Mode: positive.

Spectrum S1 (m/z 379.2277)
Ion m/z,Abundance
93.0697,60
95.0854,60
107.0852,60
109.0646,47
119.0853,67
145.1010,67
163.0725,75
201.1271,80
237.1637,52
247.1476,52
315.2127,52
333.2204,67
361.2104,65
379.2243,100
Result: Best ion formula, uncertain: C25H31O3+. RT 302 s.
Peak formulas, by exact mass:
- m/z 93.0697 C7H9+
- m/z 95.0854 C7H11+
- m/z 107.0852 C8H11+
- m/z 109.0646 C7H9O+
- m/z 119.0853 C9H11+
- m/z 145.1010 C11H13+
- m/z 201.1271 C14H17O+
- m/z 237.1637 C18H21+
- m/z 247.1476 C19H19+
- m/z 333.2204 C24H29O+ (CH2O2 lost)
- m/z 379.2243 C25H31O3+ precursor

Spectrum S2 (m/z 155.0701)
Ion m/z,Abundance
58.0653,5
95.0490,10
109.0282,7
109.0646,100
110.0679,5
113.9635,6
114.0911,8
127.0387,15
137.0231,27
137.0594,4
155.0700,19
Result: C8H11O3+; most likely C8H10O3 as [M+H]+. No structure assigned. RT 307 s.
Peak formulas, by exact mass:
- m/z 95.0490 C6H7O+ (C2H4O2 lost)
- m/z 109.0282 C6H5O2+ (C2H6O lost)
- m/z 109.0646 C7H9O+ (CH2O2 lost)
- m/z 127.0387 C6H7O3+ (C2H4 lost)
- m/z 137.0594 C8H9O2+ (H2O lost)
- m/z 155.0700 C8H11O3+ precursor

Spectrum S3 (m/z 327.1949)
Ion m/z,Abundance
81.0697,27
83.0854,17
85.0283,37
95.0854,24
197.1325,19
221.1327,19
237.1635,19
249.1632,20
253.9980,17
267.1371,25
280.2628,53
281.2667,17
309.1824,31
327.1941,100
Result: Best ion formula, uncertain: C21H27O3+. RT 308 s.
Peak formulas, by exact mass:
- m/z 81.0697 C6H9+
- m/z 83.0854 C6H11+
- m/z 85.0283 C4H5O2+
- m/z 95.0854 C7H11+
- m/z 197.1325 C15H17+
- m/z 221.1327 C17H17+
- m/z 237.1635 C18H21+ (C3H6O3 lost)
- m/z 249.1632 C19H21+ (C2H6O3 lost)
- m/z 267.1371 C18H19O2+ (C3H8O lost)
- m/z 327.1941 C21H27O3+ precursor
Structure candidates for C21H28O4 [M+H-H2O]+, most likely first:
- 25% Formebolone, CC12C=C(C=O)C(=O)C=C1CCC1C2C(O)CC2(C)C1CCC2(C)O
- 75% not listed

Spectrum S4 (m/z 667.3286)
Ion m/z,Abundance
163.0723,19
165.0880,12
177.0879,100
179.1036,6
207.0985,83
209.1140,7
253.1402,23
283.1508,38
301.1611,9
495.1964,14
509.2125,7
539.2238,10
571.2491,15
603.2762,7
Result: Formula: undetermined. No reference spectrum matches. RT 309 s.

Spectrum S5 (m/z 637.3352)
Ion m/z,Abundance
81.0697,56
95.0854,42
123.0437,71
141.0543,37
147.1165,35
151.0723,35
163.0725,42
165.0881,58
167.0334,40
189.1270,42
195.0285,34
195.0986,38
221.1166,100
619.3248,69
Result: Mass differences fit H2O to 619.3248. By mass alone: 147.1165 C11H15+, 141.0543 C7H9O3+, 123.0437 C7H7O2+, 95.0854 C7H11+, 81.0697 C6H9+. Ranked ion formulas (unconfirmed): C35H50NaO9+, score 0.30. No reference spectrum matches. RT 311 s.

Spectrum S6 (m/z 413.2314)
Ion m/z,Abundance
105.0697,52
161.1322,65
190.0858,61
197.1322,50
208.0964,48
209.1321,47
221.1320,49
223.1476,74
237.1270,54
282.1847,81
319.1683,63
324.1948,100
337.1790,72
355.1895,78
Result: Best ion formula, uncertain: C25H33O5+. RT 315 s.
Peak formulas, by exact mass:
- m/z 105.0697 C8H9+
- m/z 161.1322 C12H17+
- m/z 197.1322 C15H17+
- m/z 209.1321 C16H17+
- m/z 221.1320 C17H17+
- m/z 223.1476 C17H19+
- m/z 237.1270 C17H17O+
- m/z 319.1683 C22H23O2+ (C3H10O3 lost)
- m/z 337.1790 C22H25O3+ (C3H8O2 lost)
- m/z 355.1895 C22H27O4+ (C3H6O lost)

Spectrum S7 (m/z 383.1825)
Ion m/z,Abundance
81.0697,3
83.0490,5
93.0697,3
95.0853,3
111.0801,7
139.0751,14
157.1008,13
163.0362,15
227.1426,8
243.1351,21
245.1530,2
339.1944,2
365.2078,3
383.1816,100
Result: Best ion formula, uncertain: C21H28NaO5+. RT 316 s.
Peak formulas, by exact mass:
- m/z 81.0697 C6H9+
- m/z 83.0490 C5H7O+
- m/z 93.0697 C7H9+
- m/z 95.0853 C7H11+
- m/z 111.0801 C7H11O+
- m/z 139.0751 C8H11O2+
- m/z 157.1008 C12H13+
- m/z 163.0362 C7H8NaO3+
- m/z 227.1426 C16H19O+
- m/z 243.1351 C14H20NaO2+
- m/z 245.1530 C16H21O2+
- m/z 383.1816 C21H28NaO5+ precursor

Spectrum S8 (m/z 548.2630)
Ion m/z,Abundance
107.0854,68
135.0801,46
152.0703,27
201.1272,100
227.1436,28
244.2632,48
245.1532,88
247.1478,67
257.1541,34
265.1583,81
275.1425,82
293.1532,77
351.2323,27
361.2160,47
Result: Best ion formula, uncertain: C32H38NO7+. RT 320 s.
Peak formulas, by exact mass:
- m/z 107.0854 C8H11+
- m/z 135.0801 C9H11O+
- m/z 152.0703 C8H10NO2+
- m/z 201.1272 C14H17O+
- m/z 245.1532 C16H21O2+
- m/z 247.1478 C19H19+
- m/z 265.1583 C19H21O+
- m/z 275.1425 C20H19O+
- m/z 293.1532 C20H21O2+
- m/z 351.2323 C24H31O2+
- m/z 361.2160 C25H29O2+
Structure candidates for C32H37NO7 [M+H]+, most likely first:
- 31% Cytochalasin L, CC(=O)OC1C(=O)C=CC(=O)OC23C(=O)NC(Cc4ccccc4)C2C(C)C2(C)OC2C3C=CCC(C)C=C1C
- 69% not listed

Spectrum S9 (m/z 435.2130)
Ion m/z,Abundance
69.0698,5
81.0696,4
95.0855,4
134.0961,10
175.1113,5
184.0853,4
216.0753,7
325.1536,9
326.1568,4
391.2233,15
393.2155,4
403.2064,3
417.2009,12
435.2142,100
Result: C25H32NaO5+; most likely C25H32O5 as [M+Na]+. No structure assigned. Another ion of the same compound would help confirm this. RT 328 s.
Peak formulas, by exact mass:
- m/z 69.0698 C5H9+
- m/z 81.0696 C6H9+
- m/z 95.0855 C7H11+
- m/z 175.1113 C12H15O+
- m/z 184.0853 C11H13NaO+•
- m/z 216.0753 C11H13NaO3+•
- m/z 391.2233 C24H32NaO3+ (CO2 lost)
- m/z 435.2142 C25H32NaO5+ precursor

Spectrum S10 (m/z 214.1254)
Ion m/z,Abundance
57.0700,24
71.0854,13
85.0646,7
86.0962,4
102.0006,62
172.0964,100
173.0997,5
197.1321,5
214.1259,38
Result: Composition C11H20NOS+; not identified further. RT 330 s.

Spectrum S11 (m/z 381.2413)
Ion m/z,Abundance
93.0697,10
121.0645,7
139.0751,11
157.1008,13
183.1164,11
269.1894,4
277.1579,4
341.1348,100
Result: Best ion formula, uncertain: C25H33O3+. Some main peaks are unassigned, so the spectrum may be mixed. RT 337 s.

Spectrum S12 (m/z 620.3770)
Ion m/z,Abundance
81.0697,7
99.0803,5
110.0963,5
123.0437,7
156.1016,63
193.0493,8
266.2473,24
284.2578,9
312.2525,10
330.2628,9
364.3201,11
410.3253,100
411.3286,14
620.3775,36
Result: Ranked ion formulas (unconfirmed): C34H54NO9+, score 0.67. Assuming C34H54NO9+: fragment formulas: 410.3253 C24H44NO4+, 364.3201 C23H42NO2+, 330.2628 C18H36NO4+, 312.2525 C18H34NO3+, 284.2578 C17H34NO2+, 266.2473 C17H32NO+, 193.0493 C10H9O4+, 156.1016 C8H14NO2+, 123.0437 C7H7O2+, 99.0803 C6H11O+, 81.0697 C6H9+. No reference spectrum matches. RT 338 s.

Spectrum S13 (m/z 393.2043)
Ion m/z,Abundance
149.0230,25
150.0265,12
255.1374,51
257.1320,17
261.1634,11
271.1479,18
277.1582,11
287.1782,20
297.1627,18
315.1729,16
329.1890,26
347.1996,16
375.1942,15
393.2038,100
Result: Best ion formula, uncertain: C25H29O4+. RT 340 s.
Peak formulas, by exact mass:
- m/z 149.0230 C8H5O3+
- m/z 255.1374 C17H19O2+
- m/z 257.1320 C20H17+
- m/z 261.1634 C20H21+
- m/z 271.1479 C21H19+
- m/z 277.1582 C20H21O+
- m/z 287.1782 C22H23+
- m/z 297.1627 C23H21+ (C2H8O4 lost)
- m/z 315.1729 C23H23O+ (C2H6O3 lost)
- m/z 329.1890 C24H25O+ (CH2O2 + H2O lost)
- m/z 347.1996 C24H27O2+ (CH2O2 lost)
- m/z 375.1942 C25H27O3+ (H2O lost)
- m/z 393.2038 C25H29O4+ precursor

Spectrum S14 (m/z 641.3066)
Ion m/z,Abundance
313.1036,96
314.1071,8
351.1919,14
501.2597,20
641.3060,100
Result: C37H46NaO8+; most likely C37H46O8 as [M+Na]+. No structure assigned. RT 340 s.
Peak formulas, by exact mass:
- m/z 313.1036 C16H18NaO5+
- m/z 351.1919 C21H28NaO3+
- m/z 501.2597 C30H38NaO5+
- m/z 641.3060 C37H46NaO8+ precursor

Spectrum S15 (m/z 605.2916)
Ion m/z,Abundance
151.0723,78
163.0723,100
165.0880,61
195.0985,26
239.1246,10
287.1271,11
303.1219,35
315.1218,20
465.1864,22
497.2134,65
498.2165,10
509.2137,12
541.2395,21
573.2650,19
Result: Mass differences fit CH4O to 573.2650. Formula: undetermined. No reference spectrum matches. RT 341 s.

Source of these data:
Sample origin: Alternaria
Instrument: Q Exactive
Method: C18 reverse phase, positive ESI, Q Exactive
Extract: ethyl acetate
Material: fungal culture extract
Time: 3 weeks
Data set: Chemical and Genetic Fungal Diversity
